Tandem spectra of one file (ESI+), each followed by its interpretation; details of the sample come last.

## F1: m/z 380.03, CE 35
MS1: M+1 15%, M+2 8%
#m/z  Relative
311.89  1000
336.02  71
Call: Reads as inorganic or metal-containing ion. A better scan would help confirm this. Confidence 0.78. tR 9.2 min.

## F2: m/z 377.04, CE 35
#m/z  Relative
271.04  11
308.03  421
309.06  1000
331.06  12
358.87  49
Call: Reads as inorganic or metal-containing ion. A better scan would help confirm this. Confidence 0.78. tR 9.3 min.

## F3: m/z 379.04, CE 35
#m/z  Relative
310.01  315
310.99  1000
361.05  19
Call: Reads as inorganic or metal-containing ion. A better scan would help confirm this. Confidence 0.78. tR 9.3 min.

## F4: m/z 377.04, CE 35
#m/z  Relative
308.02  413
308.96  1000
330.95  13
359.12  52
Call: Reads as inorganic or metal-containing ion. A better scan would help confirm this. Confidence 0.78. tR 9.3 min.

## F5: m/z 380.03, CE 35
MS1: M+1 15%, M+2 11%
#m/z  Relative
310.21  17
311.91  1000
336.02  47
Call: Reads as inorganic or metal-containing ion. A better scan would help confirm this. Confidence 0.78. tR 9.3 min.

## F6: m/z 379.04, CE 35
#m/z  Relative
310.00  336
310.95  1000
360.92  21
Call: Reads as inorganic or metal-containing ion. A better scan would help confirm this. Confidence 0.78. tR 9.3 min.

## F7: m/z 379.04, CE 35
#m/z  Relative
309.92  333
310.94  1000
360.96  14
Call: Reads as inorganic or metal-containing ion. A better scan would help confirm this. Confidence 0.78. tR 9.4 min.

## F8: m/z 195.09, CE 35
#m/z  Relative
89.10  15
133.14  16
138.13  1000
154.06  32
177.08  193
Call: Tentative composition C8H11N4O2+. A better scan would help confirm this. tR 9.5 min.

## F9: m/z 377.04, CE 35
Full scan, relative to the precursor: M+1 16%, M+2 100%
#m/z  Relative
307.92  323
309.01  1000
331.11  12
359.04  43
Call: Reads as inorganic or metal-containing ion. A better scan would help confirm this. Confidence 0.78. tR 9.6 min.

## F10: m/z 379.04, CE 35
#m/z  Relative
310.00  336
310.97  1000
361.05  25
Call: Reads as inorganic or metal-containing ion. A better scan would help confirm this. Confidence 0.78. tR 9.7 min.

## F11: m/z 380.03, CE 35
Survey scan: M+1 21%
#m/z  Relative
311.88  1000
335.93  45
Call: Reads as inorganic or metal-containing ion. A better scan would help confirm this. Confidence 0.78. tR 9.7 min.

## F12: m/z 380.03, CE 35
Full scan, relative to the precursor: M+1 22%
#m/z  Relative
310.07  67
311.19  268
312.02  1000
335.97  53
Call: Reads as inorganic or metal-containing ion. A better scan would help confirm this. Confidence 0.78. tR 9.7 min.

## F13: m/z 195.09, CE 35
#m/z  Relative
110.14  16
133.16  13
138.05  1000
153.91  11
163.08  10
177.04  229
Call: Tentative composition C8H11N4O2+. A better scan would help confirm this. Confidence 0.73. tR 9.7 min.

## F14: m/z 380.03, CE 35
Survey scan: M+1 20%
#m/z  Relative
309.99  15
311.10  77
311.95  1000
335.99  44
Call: Reads as inorganic or metal-containing ion. Confidence 0.80. tR 9.8 min.

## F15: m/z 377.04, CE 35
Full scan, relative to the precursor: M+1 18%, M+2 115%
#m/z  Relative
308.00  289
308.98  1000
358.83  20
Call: Reads as inorganic or metal-containing ion. A better scan would help confirm this. Confidence 0.78. tR 9.8 min.

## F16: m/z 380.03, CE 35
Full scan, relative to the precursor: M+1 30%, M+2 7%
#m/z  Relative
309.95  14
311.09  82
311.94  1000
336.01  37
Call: Reads as inorganic or metal-containing ion. Confidence 0.80. tR 9.9 min.

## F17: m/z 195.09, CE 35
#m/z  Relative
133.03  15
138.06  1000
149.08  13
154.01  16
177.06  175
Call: Tentative composition C8H11N4O2+. A better scan would help confirm this. tR 9.9 min.

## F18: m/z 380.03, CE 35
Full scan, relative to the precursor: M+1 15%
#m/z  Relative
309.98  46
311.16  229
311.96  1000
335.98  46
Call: Reads as inorganic or metal-containing ion. Confidence 0.65. tR 9.9 min.

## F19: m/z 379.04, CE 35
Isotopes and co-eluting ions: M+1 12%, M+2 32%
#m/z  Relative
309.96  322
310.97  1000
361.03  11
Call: Reads as inorganic or metal-containing ion. A better scan would help confirm this. Confidence 0.78. tR 9.9 min.

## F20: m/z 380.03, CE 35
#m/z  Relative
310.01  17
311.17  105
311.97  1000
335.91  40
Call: Reads as inorganic or metal-containing ion. A better scan would help confirm this. Confidence 0.78. tR 9.9 min.

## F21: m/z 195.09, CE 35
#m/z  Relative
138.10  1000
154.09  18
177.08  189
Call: Tentative composition C8H11N4O2+. A better scan would help confirm this. tR 9.9 min.

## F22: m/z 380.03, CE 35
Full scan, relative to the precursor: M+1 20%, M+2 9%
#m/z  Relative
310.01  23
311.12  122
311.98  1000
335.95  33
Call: Reads as inorganic or metal-containing ion. A better scan would help confirm this. Confidence 0.78. tR 10.0 min.

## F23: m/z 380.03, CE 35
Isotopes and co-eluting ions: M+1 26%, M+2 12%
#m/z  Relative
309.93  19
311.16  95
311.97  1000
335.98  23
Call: Reads as inorganic or metal-containing ion. A better scan would help confirm this. Confidence 0.78. tR 10.0 min.

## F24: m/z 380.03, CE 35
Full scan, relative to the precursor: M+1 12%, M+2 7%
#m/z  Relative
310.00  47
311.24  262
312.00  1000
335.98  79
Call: Reads as inorganic or metal-containing ion. A better scan would help confirm this. Confidence 0.78. tR 10.3 min.

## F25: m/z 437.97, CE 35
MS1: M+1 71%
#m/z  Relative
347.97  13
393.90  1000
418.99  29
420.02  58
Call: Reads as inorganic or metal-containing ion. A better scan would help confirm this. Confidence 0.78. tR 10.4 min.

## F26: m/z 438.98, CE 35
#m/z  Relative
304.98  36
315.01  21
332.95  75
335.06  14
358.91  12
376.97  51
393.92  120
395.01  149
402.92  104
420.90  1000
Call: Reads as inorganic or metal-containing ion. Confidence 0.80. tR 10.4 min.

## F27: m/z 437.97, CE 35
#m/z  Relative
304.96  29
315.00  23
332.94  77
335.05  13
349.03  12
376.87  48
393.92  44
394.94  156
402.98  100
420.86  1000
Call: Reads as inorganic or metal-containing ion. A better scan would help confirm this. Confidence 0.78. tR 10.4 min.

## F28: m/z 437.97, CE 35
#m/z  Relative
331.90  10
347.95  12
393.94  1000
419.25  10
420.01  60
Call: Reads as inorganic or metal-containing ion. Confidence 0.65. tR 10.4 min.

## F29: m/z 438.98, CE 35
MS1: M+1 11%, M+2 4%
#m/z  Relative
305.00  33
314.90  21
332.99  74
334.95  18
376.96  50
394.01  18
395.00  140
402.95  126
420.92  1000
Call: Reads as inorganic or metal-containing ion. A better scan would help confirm this. Confidence 0.78. tR 10.4 min.

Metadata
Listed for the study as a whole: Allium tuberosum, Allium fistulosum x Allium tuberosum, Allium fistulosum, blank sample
MS platform: LTQ-FT (Thermo Fisher Scientific)
This injection: cultivar: Nakamidori; tissue: leaf; organism: Allium fistulosum x Allium tuberosum
Study: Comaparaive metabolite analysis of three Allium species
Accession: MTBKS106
